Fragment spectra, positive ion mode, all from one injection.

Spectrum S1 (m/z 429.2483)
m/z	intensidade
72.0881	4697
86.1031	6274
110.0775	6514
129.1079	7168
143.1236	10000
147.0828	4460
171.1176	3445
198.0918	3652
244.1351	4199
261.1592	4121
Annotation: No formula scored well. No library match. Elutes at 160 s.

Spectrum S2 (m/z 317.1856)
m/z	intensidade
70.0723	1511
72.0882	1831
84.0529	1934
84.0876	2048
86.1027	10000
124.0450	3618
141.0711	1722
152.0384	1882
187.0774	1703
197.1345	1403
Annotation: Small ions: 141.0711 C11H9+. No formula scored well. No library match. Elutes at 94 s.

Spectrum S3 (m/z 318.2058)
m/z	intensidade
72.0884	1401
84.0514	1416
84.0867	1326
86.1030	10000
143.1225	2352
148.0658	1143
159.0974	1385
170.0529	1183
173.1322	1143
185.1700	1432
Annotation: Ion formula probably C14H28N3O5+. This scan alone may not settle the call. Much of the strong signal is not assigned to this ion. Elutes at 83 s.

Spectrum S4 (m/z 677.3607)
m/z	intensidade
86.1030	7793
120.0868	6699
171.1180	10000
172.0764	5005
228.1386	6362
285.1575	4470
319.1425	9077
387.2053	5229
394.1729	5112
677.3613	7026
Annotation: Ion formula probably C31H49N8O9+. Elutes at 215 s.
Fragment ions: 171.1180 C13H15+ | 172.0764 C11H10NO+ | 228.1386 C15H18NO+ | 677.3613 precursor

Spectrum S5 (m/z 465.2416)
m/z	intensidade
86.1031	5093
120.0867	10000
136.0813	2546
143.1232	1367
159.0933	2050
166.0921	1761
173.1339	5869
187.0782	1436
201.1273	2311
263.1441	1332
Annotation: Small ions: 173.1339 C13H17+. No formula scored well. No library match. Elutes at 217 s.

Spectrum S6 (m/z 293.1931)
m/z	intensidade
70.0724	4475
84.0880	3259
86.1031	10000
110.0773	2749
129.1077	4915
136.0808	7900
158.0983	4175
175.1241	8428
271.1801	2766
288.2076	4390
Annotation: No formula scored well. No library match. Elutes at 177 s.

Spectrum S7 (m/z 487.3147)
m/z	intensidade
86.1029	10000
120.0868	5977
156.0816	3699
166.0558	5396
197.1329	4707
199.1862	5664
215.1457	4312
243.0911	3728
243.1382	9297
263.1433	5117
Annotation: Composition C23H43N4O7+; not identified further. This scan alone may not settle the call. Elutes at 230 s.

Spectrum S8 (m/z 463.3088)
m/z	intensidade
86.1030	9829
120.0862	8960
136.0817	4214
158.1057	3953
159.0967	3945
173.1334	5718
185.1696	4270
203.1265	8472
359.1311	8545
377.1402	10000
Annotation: No formula scored well. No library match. Elutes at 228 s.

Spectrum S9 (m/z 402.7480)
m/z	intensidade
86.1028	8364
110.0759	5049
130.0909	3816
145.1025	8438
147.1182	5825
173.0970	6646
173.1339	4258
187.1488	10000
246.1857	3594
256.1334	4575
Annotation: Small ions: 173.1339 C13H17+, 147.1182 C11H15+, 145.1025 C11H13+. No formula scored well. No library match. Elutes at 180 s.

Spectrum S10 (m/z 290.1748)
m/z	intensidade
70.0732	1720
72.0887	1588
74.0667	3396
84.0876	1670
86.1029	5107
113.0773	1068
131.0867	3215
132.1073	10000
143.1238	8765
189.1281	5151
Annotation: Small ions: 131.0867 C10H11+. No formula scored well. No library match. Elutes at 150 s.

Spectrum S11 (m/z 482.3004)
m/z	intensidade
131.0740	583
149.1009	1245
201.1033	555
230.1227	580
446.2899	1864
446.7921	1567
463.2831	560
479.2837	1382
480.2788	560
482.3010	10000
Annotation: No formula scored well. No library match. Elutes at 395 s.

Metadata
Sample origin: Mus musculus
Acquired on: impact
Time: day 24 post-infection
Latitude and longitude as deposited: 32.84 N, 117.26 W
Health: healthy
Extract: 50% methanol
Material: feces
Method: LC-MS C18 positive ESI, maXis Impact
Infection phase: post
Treatment: uninfected control
Accession: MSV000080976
